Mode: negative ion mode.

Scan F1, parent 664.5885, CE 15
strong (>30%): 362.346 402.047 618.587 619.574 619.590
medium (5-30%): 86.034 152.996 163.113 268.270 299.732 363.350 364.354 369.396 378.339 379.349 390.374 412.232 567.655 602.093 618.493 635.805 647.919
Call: Best ion formula, uncertain: C41H78NO5-. A better scan would help confirm this. Some main peaks are unassigned, so the spectrum may be mixed. RT = 10.6 min

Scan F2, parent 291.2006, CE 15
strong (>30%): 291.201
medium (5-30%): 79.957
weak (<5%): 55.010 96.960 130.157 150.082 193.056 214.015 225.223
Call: Best ion formula, uncertain: C15H31O3S-. RT = 9.7 min.
Peak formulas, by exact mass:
225.223: C15H29O- (loss of H2O2S)
291.201: C15H31O3S- (precursor)
Possible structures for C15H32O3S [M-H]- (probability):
0.38 pentadecane-1-sulfonic acid, CCCCCCCCCCCCCCCS(=O)(=O)O
0.62 other

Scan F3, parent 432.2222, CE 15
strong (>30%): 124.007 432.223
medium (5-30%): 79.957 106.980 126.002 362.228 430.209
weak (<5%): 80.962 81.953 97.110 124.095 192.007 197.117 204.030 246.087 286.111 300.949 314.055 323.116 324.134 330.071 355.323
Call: Formula candidates: C24H34NO4S-, score 0.45. RT = 10.4 min

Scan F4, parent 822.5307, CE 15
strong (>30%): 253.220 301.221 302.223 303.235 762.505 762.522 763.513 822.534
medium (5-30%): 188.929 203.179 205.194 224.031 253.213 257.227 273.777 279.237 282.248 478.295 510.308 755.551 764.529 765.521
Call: The ion is C45H77NO10P-. A better scan would help confirm this. RT = 10.4 min

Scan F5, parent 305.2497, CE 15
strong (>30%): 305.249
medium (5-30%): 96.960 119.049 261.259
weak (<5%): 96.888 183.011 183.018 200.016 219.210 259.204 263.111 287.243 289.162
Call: Best ion formula, uncertain: C20H33O2-. RT = 9.7 min

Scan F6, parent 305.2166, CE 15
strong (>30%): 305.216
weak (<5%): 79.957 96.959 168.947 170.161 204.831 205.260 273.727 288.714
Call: Best ion formula, uncertain: C16H33O3S-. RT = 12.4 min

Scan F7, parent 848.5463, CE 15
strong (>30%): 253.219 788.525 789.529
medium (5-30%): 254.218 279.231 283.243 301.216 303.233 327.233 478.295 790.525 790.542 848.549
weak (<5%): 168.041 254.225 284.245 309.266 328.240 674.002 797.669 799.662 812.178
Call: Likely formula C46H78NO8P ([M+HCOO]-, ion C47H79NO10P-). Likely class: Glycerophospholipids. RT = 10.5 min.
Peak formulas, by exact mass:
283.243: C21H31-
303.233: C20H31O2-
327.233: C22H31O2-
478.295: C23H45NO7P-
788.525: C45H75NO8P- (loss of C2H4O2)
790.542: C45H77NO8P- (loss of C2H2O2)
848.549: C47H79NO10P- (precursor)

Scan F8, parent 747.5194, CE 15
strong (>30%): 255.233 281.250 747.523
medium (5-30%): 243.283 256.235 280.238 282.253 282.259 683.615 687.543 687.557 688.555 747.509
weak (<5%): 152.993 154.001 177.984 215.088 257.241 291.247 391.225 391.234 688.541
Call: Best ion formula, uncertain: C40H76O10P-. RT = 11.3 min.
Peak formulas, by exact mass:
255.233: C16H31O2-
281.250: C18H33O2-
747.523: C40H76O10P- (precursor)

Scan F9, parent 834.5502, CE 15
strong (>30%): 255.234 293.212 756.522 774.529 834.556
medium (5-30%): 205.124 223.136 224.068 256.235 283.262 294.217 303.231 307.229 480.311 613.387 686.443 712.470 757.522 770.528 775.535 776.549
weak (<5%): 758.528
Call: Probably PC 34:2;O2, C42H80NO10P, as [M+HCOO]-. RT = 10.1 min.
Peak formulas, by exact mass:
205.124: C13H17O2-
255.234: C16H31O2-
293.212: C18H29O3-
307.229: C19H31O3-
480.311: C23H47NO7P-
613.387: C33H58O8P-
686.443: C36H65NO9P- (loss of C7H16O3)
756.522: C41H75NO9P- (loss of C2H6O3)
774.529: C41H77NO10P- (loss of C2H4O2)
834.556: C43H81NO12P- (precursor)

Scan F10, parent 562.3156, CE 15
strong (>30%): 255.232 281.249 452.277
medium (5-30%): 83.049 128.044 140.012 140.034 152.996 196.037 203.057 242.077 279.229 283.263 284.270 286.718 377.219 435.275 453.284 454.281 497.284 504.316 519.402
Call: Unknown. RT = 9.0 min

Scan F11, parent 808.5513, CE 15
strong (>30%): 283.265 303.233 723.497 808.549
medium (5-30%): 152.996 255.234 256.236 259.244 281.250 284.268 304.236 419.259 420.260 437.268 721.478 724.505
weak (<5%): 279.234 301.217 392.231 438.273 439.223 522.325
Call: Likely formula C45H80NO9P ([M-H]-, ion C45H79NO9P-). RT = 8.9 min.
Peak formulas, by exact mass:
152.996: C3H6O5P-
255.234: C16H31O2-
259.244: C19H31-
281.250: C18H33O2-
283.265: C18H35O2-
303.233: C20H31O2-
419.259: C28H35O3-
437.268: C21H42O7P-
723.497: C41H72O8P- (loss of C4H7NO)
808.549: C45H79NO9P- (precursor)
Possible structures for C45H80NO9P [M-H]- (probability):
0.18 CCCCCCC=CCC=CCC=CCC=CCCC(=O)OC(COC(=O)CCCCCCCCCCCCCCCCC)COP(=O)(O)OCC(N)C(C)=O
0.06 CCCCCC=CCC=CCC=CCC=CCCCC(=O)OC(COC(=O)CCCCCCCCCCCCCCCCC)COP(=O)(O)OCCNC(C)=O (in silico)
0.76 other

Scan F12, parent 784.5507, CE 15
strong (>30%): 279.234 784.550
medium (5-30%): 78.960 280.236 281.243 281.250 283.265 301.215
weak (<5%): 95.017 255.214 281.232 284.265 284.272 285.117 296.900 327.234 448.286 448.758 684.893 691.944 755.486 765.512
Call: Best ion formula, uncertain: C43H79NO9P-. RT = 11.0 min.
Peak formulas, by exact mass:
78.960: O3P-
279.234: C18H31O2-
283.265: C18H35O2-
784.550: C43H79NO9P- (precursor)

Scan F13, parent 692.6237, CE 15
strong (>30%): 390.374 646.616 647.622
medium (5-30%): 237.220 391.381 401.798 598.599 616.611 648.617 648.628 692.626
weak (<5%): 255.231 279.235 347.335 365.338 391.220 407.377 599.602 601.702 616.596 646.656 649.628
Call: Precursor loses CH2O2 to 646.616. Formula candidates: C43H82NO5-, score 0.48. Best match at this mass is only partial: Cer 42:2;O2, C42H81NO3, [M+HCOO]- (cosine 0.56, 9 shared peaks). RT = 12.5 min

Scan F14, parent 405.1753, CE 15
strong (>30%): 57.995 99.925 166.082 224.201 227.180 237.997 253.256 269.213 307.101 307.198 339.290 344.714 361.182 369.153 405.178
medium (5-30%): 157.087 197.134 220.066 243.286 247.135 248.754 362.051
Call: Precursor loses 2 H2O to 369.153, H3PO4 to 307.198. RT = 9.7 min

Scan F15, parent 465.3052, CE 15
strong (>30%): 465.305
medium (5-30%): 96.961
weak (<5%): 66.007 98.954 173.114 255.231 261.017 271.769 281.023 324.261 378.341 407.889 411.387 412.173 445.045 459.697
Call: [M-H]- of C27H46O4S; a weak lead is cholesterol sulfate, CC(C)CCCC(C)C1CCC2C3CC=C4CC(OS(=O)(=O)O)CCC4(C)C3CCC12C or something close to it. Likely class: Steroids and steroid derivatives. RT = 11.9 min.
Peak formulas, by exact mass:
96.961: HO4S-
465.305: C27H45O4S- (precursor)
Possible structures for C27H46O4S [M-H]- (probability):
0.34 cholesterol sulfate, CC(C)CCCC(C)C1CCC2C3CC=C4CC(OS(=O)(=O)O)CCC4(C)C3CCC12C
0.06 5a-cholest-7-en-3b-ol sulfate, CC(C)CCCC(C)C1CCC2C3=CCC4CC(OS(=O)(=O)O)CCC4(C)C3CCC21C
0.04 CC(C)CCCC(C)C1CCC2C3CC=C4C(OS(=O)(=O)O)CCCC4(C)C3CCC12C
0.56 other

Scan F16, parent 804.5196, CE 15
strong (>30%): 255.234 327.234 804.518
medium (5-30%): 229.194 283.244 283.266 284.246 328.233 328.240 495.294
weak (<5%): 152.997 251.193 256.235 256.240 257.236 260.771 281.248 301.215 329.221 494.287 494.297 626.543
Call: Likely formula C45H76NO9P ([M-H]-, ion C45H75NO9P-). Likely class: Glycerophospholipids. RT = 10.5 min.
Peak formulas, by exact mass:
255.234: C16H31O2-
804.518: C45H75NO9P- (precursor)
Possible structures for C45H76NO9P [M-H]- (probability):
0.26 CCC=CCC=CCC=CCC=CCC=CCC=CCCC(=O)OC(COC(=O)CCCCCCCCCCCCCCC)COP(=O)(O)OCC(N)C(C)=O
0.07 CCC=CCC=CCC=CCC=CCC=CCC=CCCC(=O)OC(COC(=O)CCCCCCCCCCCCCCC)COP(=O)(O)OCCNC(C)=O (in silico)
0.67 other

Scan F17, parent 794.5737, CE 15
strong (>30%): 283.264 303.234 794.571
medium (5-30%): 168.047 259.244 269.249 284.268 304.237 304.902 508.347
weak (<5%): 134.986 224.069 305.243 329.245 373.754 377.245 508.311 509.356 609.766 639.200 665.453 685.932
Call: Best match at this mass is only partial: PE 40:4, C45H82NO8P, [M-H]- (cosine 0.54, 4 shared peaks). RT = 11.9 min

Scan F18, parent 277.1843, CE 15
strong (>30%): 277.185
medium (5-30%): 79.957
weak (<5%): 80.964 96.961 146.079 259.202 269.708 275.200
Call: Likely formula C14H30O3S ([M-H]-, ion C14H29O3S-). A better scan would help confirm this. RT = 9.2 min.
Possible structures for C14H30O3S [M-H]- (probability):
0.37 tetradecane-1-sulfonic acid, CCCCCCCCCCCCCCS(=O)(=O)O
0.03 tetradecane-6-sulfonic acid, CCCCCCCCC(CCCCC)S(=O)(=O)O
0.03 tetradecane-5-sulfonic acid, CCCCCCCCCC(CCCC)S(=O)(=O)O
0.57 other

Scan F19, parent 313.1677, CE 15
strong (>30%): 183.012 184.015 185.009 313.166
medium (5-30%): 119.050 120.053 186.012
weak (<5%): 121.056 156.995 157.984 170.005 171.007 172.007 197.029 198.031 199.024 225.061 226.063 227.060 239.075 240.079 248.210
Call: Best ion formula, uncertain: C17H27O3S-. The selected precursor is its M+2 isotope peak. RT = 9.6 min

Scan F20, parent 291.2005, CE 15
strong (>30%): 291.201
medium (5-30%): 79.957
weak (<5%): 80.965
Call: Likely formula C15H32O3S ([M-H]-, ion C15H31O3S-). Likely class: Organic sulfonic acids and derivatives. RT = 10.3 min.
Peak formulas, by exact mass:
80.965: HO3S-
291.201: C15H31O3S- (precursor)
Possible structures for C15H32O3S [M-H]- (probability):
0.30 pentadecane-1-sulfonic acid, CCCCCCCCCCCCCCCS(=O)(=O)O
0.03 pentadecane-4-sulfonic acid, CCCCCCCCCCCC(CCC)S(=O)(=O)O
0.67 other

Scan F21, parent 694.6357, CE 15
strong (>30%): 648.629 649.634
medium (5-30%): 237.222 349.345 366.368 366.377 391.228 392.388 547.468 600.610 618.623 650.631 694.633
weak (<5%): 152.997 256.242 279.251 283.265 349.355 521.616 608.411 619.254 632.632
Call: The ion is C43H84NO5-. A better scan would help confirm this. RT = 11.6 min.
Peak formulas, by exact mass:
237.222: C16H29O-
600.610: C41H78NO- (loss of C2H6O4)
648.629: C42H82NO3- (loss of CH2O2)
694.633: C43H84NO5- (precursor)

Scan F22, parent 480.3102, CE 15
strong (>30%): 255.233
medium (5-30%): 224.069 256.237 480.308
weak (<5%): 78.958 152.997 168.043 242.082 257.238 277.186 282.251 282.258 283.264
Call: Likely formula C23H48NO7P ([M-H]-, ion C23H47NO7P-). Likely class: Glycerophospholipids. RT = 8.7 min.
Peak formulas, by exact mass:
224.069: C7H15NO5P-
255.233: C16H31O2-
480.308: C23H47NO7P- (precursor)
Possible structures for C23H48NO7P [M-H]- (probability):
0.30 CCCCCCCCCCCCCCCC(=O)OCC(O)COP(=O)(O)OCCN(C)C
0.70 other

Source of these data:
MS platform: Waters SYNAPT G2-S
